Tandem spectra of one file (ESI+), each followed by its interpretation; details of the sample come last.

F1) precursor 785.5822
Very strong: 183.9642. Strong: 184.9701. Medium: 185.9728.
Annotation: Ion formula probably C43H82N2O8P+. This scan alone may not settle the call. Confidence 0.70. RT 780 s.
Fragment ions: 183.9642: C2H3NO7P+

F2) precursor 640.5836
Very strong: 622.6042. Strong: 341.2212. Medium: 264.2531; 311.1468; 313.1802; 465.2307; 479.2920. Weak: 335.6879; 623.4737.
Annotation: Ion formula probably C39H78NO5+. This scan alone may not settle the call. Some main peaks are unassigned, so the spectrum may be mixed. RT 986 s.

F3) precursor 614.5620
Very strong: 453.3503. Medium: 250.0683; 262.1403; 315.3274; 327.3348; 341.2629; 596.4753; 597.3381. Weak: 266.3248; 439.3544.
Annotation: Ion formula probably C37H74NO5+. What was isolated is the M+2 isotope of that ion. RT 979 s.

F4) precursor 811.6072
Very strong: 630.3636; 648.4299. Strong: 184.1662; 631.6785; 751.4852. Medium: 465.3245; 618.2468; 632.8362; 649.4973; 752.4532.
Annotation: Ion formula probably C46H85NO8P+. What was isolated is the M+1 isotope of that ion. RT 1062 s.

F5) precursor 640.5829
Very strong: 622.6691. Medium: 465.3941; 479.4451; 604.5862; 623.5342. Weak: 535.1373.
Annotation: Ion formula probably C39H78NO5+. This scan alone may not settle the call. Some main peaks are unassigned, so the spectrum may be mixed. RT 973 s.

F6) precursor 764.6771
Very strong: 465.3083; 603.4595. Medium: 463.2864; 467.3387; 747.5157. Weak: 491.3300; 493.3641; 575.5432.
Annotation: Ion formula probably C47H90NO6+. This scan alone may not settle the call. Some main peaks are unassigned, so the spectrum may be mixed. RT 1208 s.

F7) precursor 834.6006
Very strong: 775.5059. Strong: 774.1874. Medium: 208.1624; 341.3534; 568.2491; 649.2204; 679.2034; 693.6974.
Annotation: Ion formula probably C48H85NO8P+. Some main peaks are unassigned, so the spectrum may be mixed. RT 837 s.

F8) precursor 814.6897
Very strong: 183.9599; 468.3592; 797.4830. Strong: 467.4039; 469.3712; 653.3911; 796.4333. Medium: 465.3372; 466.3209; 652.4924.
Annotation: Ion formula probably C51H92NO6+. Some main peaks are unassigned, so the spectrum may be mixed. RT 1156 s.

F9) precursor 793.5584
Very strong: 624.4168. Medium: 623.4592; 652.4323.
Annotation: Tentatively the lipid PE 40:6 (C45H78NO8P, [M+H]+). What was isolated is the M+1 isotope of that ion. Confidence 0.54. RT 757 s.

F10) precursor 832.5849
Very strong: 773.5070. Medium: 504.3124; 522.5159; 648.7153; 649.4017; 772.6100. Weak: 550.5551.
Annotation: Ion formula probably C46H84NNaO8P+. Confidence 0.55. RT 826 s.
Fragment ions: 773.5070: C43H75NaO8P+ (loss of C3H9N); 550.5551: C36H72NO2+; 504.3124: C25H47NO7P+

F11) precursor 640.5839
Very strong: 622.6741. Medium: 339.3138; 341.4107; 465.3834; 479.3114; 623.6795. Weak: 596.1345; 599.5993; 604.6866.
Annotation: Ion formula probably C39H78NO5+. This scan alone may not settle the call. Some main peaks are unassigned, so the spectrum may be mixed. RT 974 s.

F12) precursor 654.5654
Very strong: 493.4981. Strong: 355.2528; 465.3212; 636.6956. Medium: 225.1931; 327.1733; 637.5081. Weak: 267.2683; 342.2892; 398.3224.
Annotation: Ion formula probably C39H76NO6+. This scan alone may not settle the call. RT 1018 s.

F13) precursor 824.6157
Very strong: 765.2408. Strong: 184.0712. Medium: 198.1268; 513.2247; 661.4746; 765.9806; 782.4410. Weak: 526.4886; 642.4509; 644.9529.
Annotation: Ion formula probably C47H87NO8P+. Some main peaks are unassigned, so the spectrum may be mixed. RT 1036 s.

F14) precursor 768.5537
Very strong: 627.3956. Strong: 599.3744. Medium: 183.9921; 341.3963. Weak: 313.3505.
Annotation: Ion formula probably C43H79NO8P+. This scan alone may not settle the call. Confidence 0.72. RT 726 s.
Fragment ions: 599.3744: C32H56O8P+

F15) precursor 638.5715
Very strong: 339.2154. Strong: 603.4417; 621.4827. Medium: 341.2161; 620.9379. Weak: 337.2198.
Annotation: C39H76NO5+; most likely C39H72O5 as [M+NH4]+. No structure assigned. Some main peaks are unassigned, so the spectrum may be mixed. RT 988 s.

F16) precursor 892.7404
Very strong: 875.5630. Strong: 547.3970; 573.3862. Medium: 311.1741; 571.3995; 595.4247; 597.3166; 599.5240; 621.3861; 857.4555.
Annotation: Ion formula probably C57H98NO6+. Some main peaks are unassigned, so the spectrum may be mixed. RT 1204 s.

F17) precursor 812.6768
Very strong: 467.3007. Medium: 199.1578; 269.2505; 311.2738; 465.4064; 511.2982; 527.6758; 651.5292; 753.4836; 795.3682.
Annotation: Ion formula probably C51H90NO6+. Some main peaks are unassigned, so the spectrum may be mixed. RT 1209 s.

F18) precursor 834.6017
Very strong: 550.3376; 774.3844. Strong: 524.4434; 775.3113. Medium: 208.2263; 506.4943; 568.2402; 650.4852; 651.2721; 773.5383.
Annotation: Ion formula probably C46H86NNaO8P+. This ion alone may not settle the call. Some main peaks are unassigned, so the spectrum may be mixed. RT 903 s.

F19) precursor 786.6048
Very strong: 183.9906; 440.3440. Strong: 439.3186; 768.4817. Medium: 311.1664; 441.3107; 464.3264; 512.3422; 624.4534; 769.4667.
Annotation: Ion formula probably C44H85NO8P+. Confidence 0.52. RT 1088 s.
Fragment ions: 441.3107: C25H46O4P+; 439.3186: C22H48O6P+

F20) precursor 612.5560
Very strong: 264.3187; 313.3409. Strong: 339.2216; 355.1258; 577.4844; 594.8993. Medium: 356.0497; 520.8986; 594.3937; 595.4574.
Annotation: Ion formula probably C37H74NO5+. This scan alone may not settle the call. Some main peaks are unassigned, so the spectrum may be mixed. RT 968 s.

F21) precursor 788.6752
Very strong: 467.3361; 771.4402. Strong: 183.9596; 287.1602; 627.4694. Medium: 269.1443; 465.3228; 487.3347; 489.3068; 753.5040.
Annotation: Ion formula probably C49H90NO6+. This scan alone may not settle the call. Some main peaks are unassigned, so the spectrum may be mixed. RT 1192 s.

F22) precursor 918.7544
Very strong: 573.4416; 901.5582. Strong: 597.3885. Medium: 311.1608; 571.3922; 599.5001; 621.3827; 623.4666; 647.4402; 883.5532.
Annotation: Ion formula probably C59H100NO6+. Some main peaks are unassigned, so the spectrum may be mixed. RT 1209 s.

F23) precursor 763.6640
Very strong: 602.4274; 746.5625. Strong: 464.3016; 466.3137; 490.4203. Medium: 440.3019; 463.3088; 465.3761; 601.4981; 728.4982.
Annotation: Ion formula probably C47H88NO6+. What was isolated is the M+1 isotope of that ion. RT 1193 s.

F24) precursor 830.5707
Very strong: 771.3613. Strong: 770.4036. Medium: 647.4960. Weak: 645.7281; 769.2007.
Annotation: Ion formula probably C48H81NO8P+. Some main peaks are unassigned, so the spectrum may be mixed. RT 734 s.

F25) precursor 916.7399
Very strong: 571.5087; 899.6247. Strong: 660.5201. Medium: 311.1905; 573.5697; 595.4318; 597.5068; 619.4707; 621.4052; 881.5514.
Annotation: Ion formula probably C59H98NO6+. Confidence 0.74. RT 1189 s.
Fragment ions: 660.5201: C40H70NO6+; 619.4707: C41H63O4+; 595.4318: C38H59O5+; 571.5087: C38H67O3+

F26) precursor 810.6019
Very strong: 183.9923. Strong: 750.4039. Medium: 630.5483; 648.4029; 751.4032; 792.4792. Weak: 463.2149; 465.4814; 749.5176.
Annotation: Ion formula probably C46H85NO8P+. This scan alone may not settle the call. Confidence 0.73. RT 1045 s.
Fragment ions: 630.5483: C40H72NO4+

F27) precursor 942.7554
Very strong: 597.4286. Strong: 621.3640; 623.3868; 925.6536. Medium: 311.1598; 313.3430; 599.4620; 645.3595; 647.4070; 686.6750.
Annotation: Ion formula probably C61H100NO6+. RT 1210 s.

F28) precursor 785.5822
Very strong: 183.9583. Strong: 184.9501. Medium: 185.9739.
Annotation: Ion formula probably C43H82N2O8P+. This scan alone may not settle the call. Some main peaks are unassigned, so the spectrum may be mixed. RT 777 s.

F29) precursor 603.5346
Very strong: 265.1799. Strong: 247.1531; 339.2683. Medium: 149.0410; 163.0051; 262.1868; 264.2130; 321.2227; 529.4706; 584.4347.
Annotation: Ion formula probably C39H71O4+. RT 982 s.

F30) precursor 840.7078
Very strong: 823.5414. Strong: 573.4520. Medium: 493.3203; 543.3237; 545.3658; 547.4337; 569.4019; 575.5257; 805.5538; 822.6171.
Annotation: Ion formula probably C53H94NO6+. Some main peaks are unassigned, so the spectrum may be mixed. RT 1188 s.

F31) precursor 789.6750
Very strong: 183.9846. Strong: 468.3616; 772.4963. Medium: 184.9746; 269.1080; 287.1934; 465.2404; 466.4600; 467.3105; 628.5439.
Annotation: Ion formula probably C49H90NO6+. What was isolated is the M+1 isotope of that ion. RT 1178 s.

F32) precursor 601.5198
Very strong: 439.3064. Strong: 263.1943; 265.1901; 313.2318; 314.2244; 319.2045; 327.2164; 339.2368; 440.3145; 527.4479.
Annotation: Ion formula probably C39H69O4+. This scan alone may not settle the call. Some main peaks are unassigned, so the spectrum may be mixed. RT 891 s.

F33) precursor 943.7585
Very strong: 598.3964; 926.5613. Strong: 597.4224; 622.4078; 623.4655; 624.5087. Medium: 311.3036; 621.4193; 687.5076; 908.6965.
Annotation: Ion formula probably C61H100NO6+. What was isolated is the M+1 isotope of that ion. Confidence 0.58. RT 1216 s.

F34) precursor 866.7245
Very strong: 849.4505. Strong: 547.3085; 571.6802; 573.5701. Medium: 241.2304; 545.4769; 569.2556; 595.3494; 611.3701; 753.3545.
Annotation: Ion formula probably C55H96NO6+. Some main peaks are unassigned, so the spectrum may be mixed. RT 1207 s.

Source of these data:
Source: Mus musculus
Mass spectrometer: LTQ-FT Thermo Scientific
Method: phospholipid positive mode LC-MS, FT-ICR
Treatment: fed high-fat diet
Genotype: wild type
Material: hepatocyte lipid droplets
Dataset: MetaboLights MTBLS26 - GNPS Lipidomic analysis of lipid droplets from murine hepatocytes reveals distinct signatures for nutritional stress.
